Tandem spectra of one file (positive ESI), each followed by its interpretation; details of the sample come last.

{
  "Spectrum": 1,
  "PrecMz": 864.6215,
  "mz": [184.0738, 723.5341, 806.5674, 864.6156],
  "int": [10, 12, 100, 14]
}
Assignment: Ion formula probably C46H88NO13+. The selected precursor is its M+2 isotope peak. RT 6.1 min.

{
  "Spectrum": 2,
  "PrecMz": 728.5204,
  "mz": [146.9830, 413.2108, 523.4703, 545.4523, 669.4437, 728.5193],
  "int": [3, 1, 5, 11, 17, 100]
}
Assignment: C38H76NNaO8P+; most likely C38H76NO8P as [M+Na]+. No structure assigned. Likely class: Glycerophospholipids. Estimated probability 0.75. RT 5.9 min.
Fragment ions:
728.5193 = precursor
669.4437 = C35H67NaO8P+ (loss of C3H9N)
545.4523 = C33H62NaO4+

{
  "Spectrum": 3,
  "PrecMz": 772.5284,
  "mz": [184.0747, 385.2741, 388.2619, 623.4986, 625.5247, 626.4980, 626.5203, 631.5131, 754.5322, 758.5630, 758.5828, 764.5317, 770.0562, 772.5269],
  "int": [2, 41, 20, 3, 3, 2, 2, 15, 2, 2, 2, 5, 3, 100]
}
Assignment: A weak lead: PE O-40:9, C45H74NO7P, [M+H]+. Estimated probability 0.69. RT 6.3 min.
Fragment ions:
772.5269 = precursor
385.2741 = C25H37O3+
184.0747 = C12H10NO+

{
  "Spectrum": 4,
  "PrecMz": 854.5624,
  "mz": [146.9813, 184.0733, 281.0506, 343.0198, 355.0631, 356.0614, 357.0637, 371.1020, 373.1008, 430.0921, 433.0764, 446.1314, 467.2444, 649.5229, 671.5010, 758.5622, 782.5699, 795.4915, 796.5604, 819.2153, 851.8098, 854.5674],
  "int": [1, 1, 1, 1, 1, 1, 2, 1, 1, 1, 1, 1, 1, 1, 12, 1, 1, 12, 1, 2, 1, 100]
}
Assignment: C48H82NNaO8P+; most likely C48H82NO8P as [M+Na]+. No structure assigned. Likely class: Glycerophospholipids. Estimated probability 0.86. RT 6.2 min.
Fragment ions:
854.5674 = precursor
795.4915 = C45H73NaO8P+ (loss of C3H9N)
758.5622 = C47H78NNaO3P+ (loss of CH4O5)
146.9813 = C2H5NaO4P+

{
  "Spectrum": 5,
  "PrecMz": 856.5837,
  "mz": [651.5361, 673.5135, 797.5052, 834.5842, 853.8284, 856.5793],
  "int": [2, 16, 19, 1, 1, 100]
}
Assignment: C48H84NNaO8P+; most likely C48H84NO8P as [M+Na]+. No structure assigned. Likely class: Glycerophospholipids. Estimated probability 0.88. RT 6.8 min.
Fragment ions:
856.5793 = precursor
797.5052 = C45H75NaO8P+ (loss of C3H9N)
651.5361 = C43H71O4+

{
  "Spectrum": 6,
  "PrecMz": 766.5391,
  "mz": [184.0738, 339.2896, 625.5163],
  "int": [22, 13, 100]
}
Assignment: Composition C43H77NO8P+; not identified further. RT 6.5 min.

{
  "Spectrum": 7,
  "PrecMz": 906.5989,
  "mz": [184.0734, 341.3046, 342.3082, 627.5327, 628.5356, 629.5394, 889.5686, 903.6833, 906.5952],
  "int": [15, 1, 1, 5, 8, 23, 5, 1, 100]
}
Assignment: Ion formula probably C47H87NO13P+. The selected precursor is its M+2 isotope peak. Estimated probability 0.73. RT 6.0 min.

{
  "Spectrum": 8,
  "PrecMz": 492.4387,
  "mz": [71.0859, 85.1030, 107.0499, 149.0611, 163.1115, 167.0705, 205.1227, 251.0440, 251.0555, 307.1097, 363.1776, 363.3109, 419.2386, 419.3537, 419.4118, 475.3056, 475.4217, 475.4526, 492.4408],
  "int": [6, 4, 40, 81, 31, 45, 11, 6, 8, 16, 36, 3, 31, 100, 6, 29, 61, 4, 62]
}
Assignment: Composition C31H58NO3+; not identified further. This scan alone may not settle the call. RT 7.0 min.

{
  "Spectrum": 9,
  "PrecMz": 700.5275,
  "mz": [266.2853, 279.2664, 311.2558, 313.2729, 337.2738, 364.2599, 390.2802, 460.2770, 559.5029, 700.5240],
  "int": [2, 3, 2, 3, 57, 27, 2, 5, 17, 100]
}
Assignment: A weak lead: PE O-34:3, C39H74NO7P, [M+H]+. Estimated probability 0.58. RT 6.8 min.
Fragment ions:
700.5240 = precursor
364.2599 = C18H39NO4P+
337.2738 = C21H37O3+
313.2729 = C19H37O3+
279.2664 = C19H35O+

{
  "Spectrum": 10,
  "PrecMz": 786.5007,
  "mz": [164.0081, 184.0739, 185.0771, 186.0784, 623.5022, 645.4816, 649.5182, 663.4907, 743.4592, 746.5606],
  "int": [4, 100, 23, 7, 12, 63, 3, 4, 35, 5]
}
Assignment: Ion formula probably C43H74NNaO8P+. Likely class: Glycerophospholipids. Estimated probability 0.83. RT 6.3 min.
Fragment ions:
743.4592 = C41H69NaO8P+ (loss of C2H5N)
663.4907 = C41H69NaO3P+
164.0081 = C2H8NNaO4P+

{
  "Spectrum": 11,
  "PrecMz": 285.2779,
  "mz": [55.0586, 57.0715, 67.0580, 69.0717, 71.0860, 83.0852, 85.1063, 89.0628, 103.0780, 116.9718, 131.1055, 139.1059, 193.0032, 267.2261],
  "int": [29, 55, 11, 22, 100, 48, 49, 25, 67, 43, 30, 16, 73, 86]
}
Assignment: Fragments with one fitting formula: 83.0852 C6H11+, 71.0860 C5H11+. No confident formula. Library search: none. RT 6.6 min.

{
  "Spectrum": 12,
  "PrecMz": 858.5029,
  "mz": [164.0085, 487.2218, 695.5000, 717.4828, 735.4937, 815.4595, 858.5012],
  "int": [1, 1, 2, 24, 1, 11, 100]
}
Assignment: Ion formula probably C49H74NNaO8P+. RT 5.8 min.

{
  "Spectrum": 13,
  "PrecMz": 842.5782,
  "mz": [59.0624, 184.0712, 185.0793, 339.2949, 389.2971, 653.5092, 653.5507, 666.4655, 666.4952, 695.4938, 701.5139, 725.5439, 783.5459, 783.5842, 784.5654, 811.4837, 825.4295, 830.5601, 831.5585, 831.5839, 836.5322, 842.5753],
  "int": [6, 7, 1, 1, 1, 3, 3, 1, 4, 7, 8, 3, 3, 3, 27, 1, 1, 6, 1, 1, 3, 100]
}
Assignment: Ion formula probably C50H76N5O6+. Another ion of the same compound would help confirm this. Estimated probability 0.53. RT 5.8 min.
Fragment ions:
842.5753 = precursor
784.5654 = C49H74N3O5+ (loss of CH2N2O)
783.5459 = C48H71N4O5+ (loss of C2H5NO)
725.5439 = C44H73N2O6+
695.4938 = C49H63N2O+
184.0712 = C7H10N3O3+

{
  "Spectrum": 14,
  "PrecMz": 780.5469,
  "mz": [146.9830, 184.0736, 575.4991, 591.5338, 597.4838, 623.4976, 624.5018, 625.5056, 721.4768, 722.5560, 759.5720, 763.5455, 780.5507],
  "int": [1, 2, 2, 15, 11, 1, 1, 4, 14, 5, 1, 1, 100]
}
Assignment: A weak lead: PC 34:2, C42H80NO8P, [M+Na]+. This scan alone may not settle the call. Estimated probability 0.55. RT 6.3 min.
Fragment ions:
780.5507 = precursor
721.4768 = C39H71NaO8P+ (loss of C3H9N)
575.4991 = C35H68NaO4+

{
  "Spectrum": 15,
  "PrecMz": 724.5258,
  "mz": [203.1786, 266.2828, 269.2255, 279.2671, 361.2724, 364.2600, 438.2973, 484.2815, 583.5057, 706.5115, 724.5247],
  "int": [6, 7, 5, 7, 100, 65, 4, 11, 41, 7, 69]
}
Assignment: A weak lead: PE O-36:5, C41H74NO7P, [M+H]+. Estimated probability 0.59. RT 6.7 min.
Fragment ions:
724.5247 = precursor
583.5057 = C39H67O3+
484.2815 = C25H43NO6P+
364.2600 = C18H39NO4P+
361.2724 = C23H37O3+
279.2671 = C19H35O+
269.2255 = C20H29+
266.2828 = C18H36N+
203.1786 = C15H23+

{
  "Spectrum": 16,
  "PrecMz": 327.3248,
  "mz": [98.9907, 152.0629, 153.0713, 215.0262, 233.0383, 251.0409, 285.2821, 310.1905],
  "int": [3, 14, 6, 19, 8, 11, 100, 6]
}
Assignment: Composition C21H43O2+; not identified further. This scan alone may not settle the call. RT 6.6 min.

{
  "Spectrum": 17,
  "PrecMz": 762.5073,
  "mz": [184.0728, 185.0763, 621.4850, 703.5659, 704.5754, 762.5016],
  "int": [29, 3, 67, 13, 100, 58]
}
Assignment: Composition C43H73NO8P+; not identified further. RT 5.8 min.

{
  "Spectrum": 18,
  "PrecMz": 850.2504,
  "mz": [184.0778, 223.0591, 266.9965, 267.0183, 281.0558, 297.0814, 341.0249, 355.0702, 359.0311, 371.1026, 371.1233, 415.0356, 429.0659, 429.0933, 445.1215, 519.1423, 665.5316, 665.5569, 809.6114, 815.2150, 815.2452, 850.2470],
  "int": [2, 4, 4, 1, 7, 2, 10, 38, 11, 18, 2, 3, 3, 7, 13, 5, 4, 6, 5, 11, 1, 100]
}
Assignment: Reads as siloxane background ion. Estimated probability 0.95. RT 6.3 min.

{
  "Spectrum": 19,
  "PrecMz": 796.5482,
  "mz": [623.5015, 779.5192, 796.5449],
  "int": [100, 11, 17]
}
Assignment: Ion formula probably C44H79NO9P+. Another ion of the same compound would help confirm this. Estimated probability 0.73. RT 5.7 min.
Fragment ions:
796.5449 = precursor
779.5192 = C44H76O9P+ (loss of NH3)

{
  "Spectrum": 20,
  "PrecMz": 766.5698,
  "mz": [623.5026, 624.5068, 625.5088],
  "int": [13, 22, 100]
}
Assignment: Ion formula probably C44H81NO7P+. Likely class: Glycerophospholipids. Estimated probability 0.82. RT 6.3 min.

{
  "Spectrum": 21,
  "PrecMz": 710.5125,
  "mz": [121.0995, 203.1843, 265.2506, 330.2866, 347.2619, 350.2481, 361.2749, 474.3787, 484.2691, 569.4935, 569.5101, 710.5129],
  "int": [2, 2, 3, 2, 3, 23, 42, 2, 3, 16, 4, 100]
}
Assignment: Ion formula probably C40H73NO7P+. RT 6.4 min.
Fragment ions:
710.5129 = precursor
569.4935 = C38H65O3+
361.2749 = C23H37O3+
350.2481 = C24H32NO+

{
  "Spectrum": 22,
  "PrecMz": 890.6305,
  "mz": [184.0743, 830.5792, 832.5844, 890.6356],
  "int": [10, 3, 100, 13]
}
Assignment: Ion formula probably C48H90NO11S+. The selected precursor is its M+2 isotope peak. RT 6.5 min.

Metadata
Species: Mus musculus
This injection: material: Retina; health: control; method: positive ion mode; genotype: db/m control
Study: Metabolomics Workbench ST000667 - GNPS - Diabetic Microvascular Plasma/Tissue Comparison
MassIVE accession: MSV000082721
